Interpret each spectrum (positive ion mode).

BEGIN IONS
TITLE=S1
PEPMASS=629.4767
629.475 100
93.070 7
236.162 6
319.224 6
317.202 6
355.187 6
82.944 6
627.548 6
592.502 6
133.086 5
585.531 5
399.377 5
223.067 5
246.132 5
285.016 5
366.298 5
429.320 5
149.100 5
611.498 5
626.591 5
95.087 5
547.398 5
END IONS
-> Ion formula probably C37H66NaO6+. Another ion of the same compound would help confirm this. RT = 11.2 min

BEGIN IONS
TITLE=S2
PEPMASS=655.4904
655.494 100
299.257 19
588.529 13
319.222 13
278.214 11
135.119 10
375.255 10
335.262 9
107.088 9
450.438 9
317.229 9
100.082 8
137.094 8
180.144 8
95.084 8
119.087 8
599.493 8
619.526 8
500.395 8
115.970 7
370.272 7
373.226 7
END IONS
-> Ion formula probably C39H68NaO6+. This spectrum alone may not be enough to confirm it. RT = 11.3 min

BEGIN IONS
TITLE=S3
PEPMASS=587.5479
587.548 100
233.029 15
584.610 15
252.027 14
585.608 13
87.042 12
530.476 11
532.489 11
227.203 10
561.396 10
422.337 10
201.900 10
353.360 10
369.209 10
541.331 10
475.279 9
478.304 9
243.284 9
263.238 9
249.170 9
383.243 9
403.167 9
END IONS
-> Ion formula probably C36H72N2NaO2+. Another ion of the same compound would help confirm this. RT = 11.3 min

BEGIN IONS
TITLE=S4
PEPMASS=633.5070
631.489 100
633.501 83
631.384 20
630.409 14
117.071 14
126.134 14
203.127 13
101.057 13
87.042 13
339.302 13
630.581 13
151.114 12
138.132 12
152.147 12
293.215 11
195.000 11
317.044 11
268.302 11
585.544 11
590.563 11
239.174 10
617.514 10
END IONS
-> Ion formula probably C34H69N2O8+. This scan alone may not settle the call. RT = 11.5 min

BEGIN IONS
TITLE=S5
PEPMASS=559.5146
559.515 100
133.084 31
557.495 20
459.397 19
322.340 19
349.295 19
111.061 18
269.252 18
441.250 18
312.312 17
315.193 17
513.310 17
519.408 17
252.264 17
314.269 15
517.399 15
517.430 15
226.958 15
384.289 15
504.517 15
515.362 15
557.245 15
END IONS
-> Ion formula probably C34H68N2NaO2+. Another ion of the same compound would help confirm this. Much of the strong signal is not assigned to this ion. RT = 11.5 min

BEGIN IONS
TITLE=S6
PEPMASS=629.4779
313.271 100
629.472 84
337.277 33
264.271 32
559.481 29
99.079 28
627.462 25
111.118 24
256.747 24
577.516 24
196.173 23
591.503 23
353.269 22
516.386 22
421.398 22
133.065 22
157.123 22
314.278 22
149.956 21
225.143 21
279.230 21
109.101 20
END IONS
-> Ion formula probably C37H66NaO6+. This spectrum alone may not be enough to confirm it. RT = 11.6 min

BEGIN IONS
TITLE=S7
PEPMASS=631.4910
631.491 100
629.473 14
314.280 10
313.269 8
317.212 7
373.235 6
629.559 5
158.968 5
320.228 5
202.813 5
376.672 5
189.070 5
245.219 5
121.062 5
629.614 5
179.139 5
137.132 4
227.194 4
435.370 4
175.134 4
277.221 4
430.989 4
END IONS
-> Ion formula probably C39H67O6+. This scan alone may not settle the call. RT = 11.6 min

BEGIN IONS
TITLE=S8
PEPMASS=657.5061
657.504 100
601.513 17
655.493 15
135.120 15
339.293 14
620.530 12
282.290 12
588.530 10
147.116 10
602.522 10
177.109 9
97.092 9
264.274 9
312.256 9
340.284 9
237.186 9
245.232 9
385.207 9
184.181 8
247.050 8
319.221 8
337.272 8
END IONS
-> Ion formula probably C39H70NaO6+. This spectrum alone may not be enough to confirm it. RT = 11.7 min

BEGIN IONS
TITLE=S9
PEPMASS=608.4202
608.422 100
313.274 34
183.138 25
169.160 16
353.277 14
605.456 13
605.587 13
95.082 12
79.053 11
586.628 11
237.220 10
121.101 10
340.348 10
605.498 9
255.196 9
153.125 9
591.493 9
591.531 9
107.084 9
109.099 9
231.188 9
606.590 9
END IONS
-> Ion formula probably C36H60NNaO3P+. Another ion of the same compound would help confirm this. RT = 11.7 min

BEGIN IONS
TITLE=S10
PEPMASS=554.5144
264.267 100 C18H34N+
252.267 33 C17H34N+
265.270 26
519.486 12
253.266 9
165.163 9 C12H21+
287.201 9
282.281 8 C18H36NO+
283.280 8
94.975 8
282.329 7
123.041 7
155.144 7 C10H19O+
264.194 7 C16H26NO2+
266.268 7
87.042 7
107.090 7
189.050 7
201.056 7
280.260 7
487.219 7
199.795 7
END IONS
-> Likely the lipid Cer 34:1;O3 (C34H67NO4, [M+H]+). RT = 11.8 min

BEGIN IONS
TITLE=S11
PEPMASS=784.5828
184.072 100
784.582 18 C44H83NO8P+ precursor
146.981 13
185.075 11
211.094 11 C11H15O4+
483.374 10
509.388 9
602.530 8
722.473 8
155.138 7
104.103 7
261.226 7
181.863 7
429.335 7 C28H45O3+
97.098 6
313.265 6
332.262 6
575.505 6 C37H67O4+
120.968 6 C2H2O4P+
213.118 6
598.493 6 C35H69NO4P+
60.006 6
END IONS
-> Likely formula C44H82NO8P ([M+H]+, ion C44H83NO8P+). Class: Glycerophospholipids. RT = 11.9 min

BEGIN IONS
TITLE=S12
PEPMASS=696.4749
623.389 100 C38H56O5P+
567.322 82 C34H48O5P+
455.195 42 C26H32O5P+
624.382 41 C37H55NO5P+
568.327 40
511.262 30 C30H40O5P+
419.239 24
645.368 20
512.273 16
513.271 14 C30H42O5P+
346.311 13 C23H40NO+
117.086 13
679.442 13 C42H64O5P+
353.271 13
312.278 13
678.665 13
567.418 12
544.495 12
252.198 11
155.089 11
271.236 11
110.060 10 C6H8NO+
END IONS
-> Ion formula probably C42H67NO5P+. RT = 11.9 min

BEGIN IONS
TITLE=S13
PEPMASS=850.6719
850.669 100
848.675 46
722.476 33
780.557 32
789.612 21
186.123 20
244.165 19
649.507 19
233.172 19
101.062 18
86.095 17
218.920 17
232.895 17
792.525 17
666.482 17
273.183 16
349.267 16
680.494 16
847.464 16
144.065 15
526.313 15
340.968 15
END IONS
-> Ion formula probably C48H93NNaO9+. Another ion of the same compound would help confirm this. Much of the strong signal is not assigned to this ion. RT = 12.4 min

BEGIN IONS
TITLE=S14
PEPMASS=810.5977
184.072 100
146.980 21
264.273 20
810.604 19 C46H85NO8P+ precursor
627.557 15
86.096 14 C5H12N+
183.147 13
319.353 13
793.655 12
807.563 12
784.588 11 C44H83NO8P+
748.475 11
126.051 11
399.210 11
87.044 11 C4H7O2+
261.159 11 C13H26O3P+
261.181 11
574.033 10
203.062 10
397.171 10
674.614 10
517.399 10 C29H58O5P+
END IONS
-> Likely the lipid PC 38:4 (C46H84NO8P, [M+H]+). RT = 12.4 min

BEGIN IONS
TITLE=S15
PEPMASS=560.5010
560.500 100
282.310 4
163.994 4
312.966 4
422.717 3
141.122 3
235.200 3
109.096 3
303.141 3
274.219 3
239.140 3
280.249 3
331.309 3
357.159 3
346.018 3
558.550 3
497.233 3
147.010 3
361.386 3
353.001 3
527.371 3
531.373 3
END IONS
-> The ion is C34H67NNaO3+. Another ion of the same compound would help confirm this. RT = 12.5 min

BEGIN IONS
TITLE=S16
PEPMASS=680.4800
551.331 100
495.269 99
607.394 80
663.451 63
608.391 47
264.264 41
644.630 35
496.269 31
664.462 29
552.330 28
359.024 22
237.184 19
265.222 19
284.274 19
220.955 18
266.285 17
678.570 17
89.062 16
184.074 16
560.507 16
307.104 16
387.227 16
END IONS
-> [M+NH4]+ of C42H63O4P, probably Tris(2,4-di-tert-butylphenyl)phosphate, CC(C)(C)c1ccc(OP(=O)(Oc2ccc(C(C)(C)C)cc2C(C)(C)C)Oc2ccc(C(C)(C)C)cc2C(C)(C)C)c(C(C)(C)C)c1. RT = 12.8 min

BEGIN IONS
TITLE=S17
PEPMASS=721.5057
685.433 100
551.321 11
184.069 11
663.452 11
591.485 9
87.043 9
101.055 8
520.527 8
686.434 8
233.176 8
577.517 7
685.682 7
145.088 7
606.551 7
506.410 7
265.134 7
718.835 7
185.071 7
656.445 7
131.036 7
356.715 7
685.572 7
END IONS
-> Ion formula probably C44H70N2O4P+. Another ion of the same compound would help confirm this. Much of the strong signal is not assigned to this ion. RT = 12.9 min

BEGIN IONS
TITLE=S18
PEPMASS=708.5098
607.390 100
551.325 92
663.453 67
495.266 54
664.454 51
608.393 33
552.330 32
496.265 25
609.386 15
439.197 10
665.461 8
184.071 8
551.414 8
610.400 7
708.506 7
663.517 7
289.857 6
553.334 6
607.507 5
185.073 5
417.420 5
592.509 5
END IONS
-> Losses from the precursor: C2H7N to 663.453. Formula candidates: C37H76NO7P2+ 0.15. RT = 12.9 min

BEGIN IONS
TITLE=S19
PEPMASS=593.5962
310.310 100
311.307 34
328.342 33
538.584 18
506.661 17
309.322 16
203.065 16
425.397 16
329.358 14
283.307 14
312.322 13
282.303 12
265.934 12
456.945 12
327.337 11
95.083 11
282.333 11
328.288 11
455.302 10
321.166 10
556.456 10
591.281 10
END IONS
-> Ion formula probably C38H77N2O2+. RT = 13.1 min

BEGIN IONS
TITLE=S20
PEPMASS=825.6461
184.072 100
767.576 25
264.272 23
825.648 17 C47H90N2O7P+ precursor
605.554 14
71.936 14
630.612 14
282.276 13 C18H36NO+
765.514 13
766.571 12 C44H81NO7P+
648.637 12 C46H82N+
552.505 12
717.541 11
286.003 11
109.101 10 C8H13+
105.032 10 C7H5O+
265.245 10
416.864 10
86.095 10 C5H12N+
573.485 10
642.598 10
823.667 10
END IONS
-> Ion formula probably C47H90N2O7P+. RT = 13.3 min

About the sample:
Species named by the depositors: Homo sapiens
Instrument: maXis
Preparation in this study: Sputum-derived communities cultured in tubes, sectioned by depth, extracted with solvent; LC-MS/MS on a Bruker maXis.
Material: sputum culture section
Data set: 3D WinCF Tubes
Tags: cystic fibrosis
Repository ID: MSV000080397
